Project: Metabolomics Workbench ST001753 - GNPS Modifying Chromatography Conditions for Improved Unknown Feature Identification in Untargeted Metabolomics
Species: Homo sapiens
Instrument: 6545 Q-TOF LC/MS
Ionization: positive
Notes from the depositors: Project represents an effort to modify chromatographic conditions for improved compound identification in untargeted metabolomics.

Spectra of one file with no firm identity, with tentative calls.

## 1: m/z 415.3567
57.070 | 558 = C4H9+
71.085 | 421 = C5H11+
150.067 | 1248 = C9H10O2+•
151.075 | 10000 = C9H11O2+
152.082 | 777
177.091 | 2034 = C11H13O2+
191.106 | 3193 = C12H15O2+
205.121 | 1017 = C13H17O2+
415.358 | 441 = precursor
ID: Ion formula probably C28H47O2+. The call may need more than this one scan.

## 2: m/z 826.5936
184.073 | 6909 = C5H15NO4P+
808.584 | 10000 = C46H83NO8P+ (loss of H2O)
809.583 | 1716
ID: Ion C46H85NO9P+, likely [M+H]+ of C46H84NO9P; structure open.

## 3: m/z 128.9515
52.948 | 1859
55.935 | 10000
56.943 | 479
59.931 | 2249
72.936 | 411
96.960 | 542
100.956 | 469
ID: Reads as inorganic or metal-containing ion.

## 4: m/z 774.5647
184.073 | 10000 = C5H15NO4P+
774.563 | 8130 = precursor
ID: Ion C42H81NO9P+, likely [M+H]+ of C42H80NO9P; structure open.

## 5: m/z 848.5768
86.097 | 160 = C5H12N+
95.085 | 75 = C7H11+
158.965 | 68
186.220 | 673 = C12H28N+
187.222 | 207
226.953 | 167
341.304 | 77 = C21H41O3+
424.013 | 83
469.271 | 100
511.385 | 76
576.860 | 92
583.752 | 106
665.510 | 433
699.710 | 77
751.539 | 75
771.477 | 101
789.500 | 1581 = C43H75NaO9P+ (loss of C3H9N)
790.502 | 228
791.544 | 77
848.575 | 10000 = precursor
ID: Ion C46H84NNaO9P+, likely [M+Na]+ of C46H84NO9P; structure open.

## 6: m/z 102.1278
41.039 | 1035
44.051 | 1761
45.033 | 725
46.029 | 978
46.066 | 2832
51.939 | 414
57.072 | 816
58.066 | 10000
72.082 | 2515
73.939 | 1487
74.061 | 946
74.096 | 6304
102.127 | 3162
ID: Ion formula probably C6H16N+. The call may need more than this one scan.

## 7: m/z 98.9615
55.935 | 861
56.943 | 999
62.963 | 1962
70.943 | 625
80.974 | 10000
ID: Reads as inorganic or metal-containing ion.

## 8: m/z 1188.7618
111.044 | 316 = C6H7O2+
165.089 | 208 = C8H11N3O+•
201.113 | 367 = C11H13N4+
255.160 | 184 = C15H19N4+
313.238 | 1671
315.244 | 232
401.215 | 695
402.186 | 176
513.341 | 1021
529.271 | 237
530.265 | 310
601.312 | 327
641.376 | 313
713.440 | 1504
714.451 | 492
729.348 | 226 = C39H53O13+
774.397 | 272 = C36H60N3O15+
801.411 | 204
913.547 | 1201
929.459 | 447
1006.831 | 270
1041.597 | 251 = C57H87NO16+•
1132.780 | 226
1155.567 | 166
1165.664 | 174
1171.738 | 385 = C63H103N4O16+ (loss of NH3)
1172.735 | 165 = C62H102N5O16+ (loss of CH4)
1188.758 | 10000 = precursor
ID: Ion formula probably C63H106N5O16+.

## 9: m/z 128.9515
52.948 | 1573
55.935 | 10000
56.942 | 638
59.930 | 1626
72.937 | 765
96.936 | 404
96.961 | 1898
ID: Reads as inorganic or metal-containing ion.

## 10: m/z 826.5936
184.073 | 6060 = C5H15NO4P+
808.583 | 10000 = C46H83NO8P+ (loss of H2O)
809.585 | 2162
826.595 | 919 = precursor
ID: Probably PC 38:4;O, C46H84NO9P, as [M+H]+.

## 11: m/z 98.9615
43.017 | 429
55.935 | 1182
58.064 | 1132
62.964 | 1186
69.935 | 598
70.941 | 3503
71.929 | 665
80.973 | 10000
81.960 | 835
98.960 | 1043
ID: Reads as inorganic or metal-containing ion.

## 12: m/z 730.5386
184.073 | 10000 = C5H15NO4P+
730.537 | 6562 = precursor
ID: Ion C40H77NO8P+, likely [M+H]+ of C40H76NO8P; structure open. Class: Glycerophospholipids.

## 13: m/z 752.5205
86.095 | 301 = C5H12N+
146.982 | 662 = C2H5NaO4P+
547.471 | 304
569.452 | 652
570.458 | 92
693.445 | 1896 = C37H67NaO8P+ (loss of C3H9N)
694.448 | 417
752.518 | 10000 = precursor
ID: Ion formula probably C40H76NNaO8P+.

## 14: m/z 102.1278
41.038 | 964 = C3H5+ (loss of C3H11N)
44.050 | 2045 = C2H6N+ (loss of C4H10)
46.029 | 722
46.065 | 4236 = C2H8N+ (loss of C4H8)
58.065 | 10000 = C3H8N+ (loss of C3H8)
72.082 | 1250 = C4H10N+ (loss of C2H6)
74.059 | 1094
74.097 | 5645 = C4H12N+ (loss of C2H4)
87.069 | 577
102.128 | 6597 = precursor
ID: Likely Triethylamine, CCN(CC)CC (C6H15N, [M+H]+).
Chance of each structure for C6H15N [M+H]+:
  Triethylamine, CCN(CC)CC 80%
  other 20%

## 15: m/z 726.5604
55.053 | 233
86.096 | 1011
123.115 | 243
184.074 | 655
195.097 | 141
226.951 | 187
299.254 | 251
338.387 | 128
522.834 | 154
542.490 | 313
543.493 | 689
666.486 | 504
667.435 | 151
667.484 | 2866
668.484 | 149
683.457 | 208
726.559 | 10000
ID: Neutral losses: C3H9N to 667.484. Small ions: 86.096 C5H12N+. No formula scored well. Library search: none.

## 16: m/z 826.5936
184.073 | 6665 = C5H15NO4P+
643.464 | 533
767.461 | 859
808.583 | 10000 = C46H83NO8P+ (loss of H2O)
809.585 | 2255
826.587 | 2317 = precursor
ID: Ion C46H85NO9P+, likely [M+H]+ of C46H84NO9P; structure open.

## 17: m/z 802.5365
86.095 | 102
111.115 | 236
146.982 | 1072 = C2H5NaO4P+
147.087 | 148
173.133 | 128 = C13H17+
184.073 | 282
226.945 | 77
274.976 | 273
314.077 | 150
413.257 | 96
465.260 | 104
513.041 | 98
518.257 | 134
522.292 | 92 = C26H46NNaO6P+
539.164 | 113
552.349 | 70
598.481 | 128
619.467 | 461
735.542 | 83
743.457 | 1038 = C41H69NaO8P+ (loss of C3H9N)
744.471 | 378 = C41H70NaO8P+•
751.220 | 143
756.493 | 88 = C42H72NNaO7P+ (loss of C2H6O)
768.869 | 74
768.918 | 101
780.501 | 109
784.591 | 186
802.533 | 10000 = precursor
ID: Ion C44H78NNaO8P+, likely [M+Na]+ of C44H78NO8P; structure open.

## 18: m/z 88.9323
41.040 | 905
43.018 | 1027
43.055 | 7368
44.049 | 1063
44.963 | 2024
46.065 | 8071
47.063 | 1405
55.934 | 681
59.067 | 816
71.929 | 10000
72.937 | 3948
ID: Reads as iron adduct ion (FeHO2+).

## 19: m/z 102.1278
41.038 | 493 = C3H5+ (loss of C3H11N)
44.050 | 2006 = C2H6N+ (loss of C4H10)
46.066 | 8667 = C2H8N+ (loss of C4H8)
56.048 | 676
57.070 | 2615 = C4H9+ (loss of C2H7N)
58.065 | 10000 = C3H8N+ (loss of C3H8)
59.075 | 1328
73.936 | 1785
74.060 | 1146
74.097 | 7075 = C4H12N+ (loss of C2H4)
102.128 | 9878 = precursor
ID: Likely Triethylamine, CCN(CC)CC (C6H15N, [M+H]+).
Chance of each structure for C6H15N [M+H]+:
  Triethylamine, CCN(CC)CC 79%
  other 21%
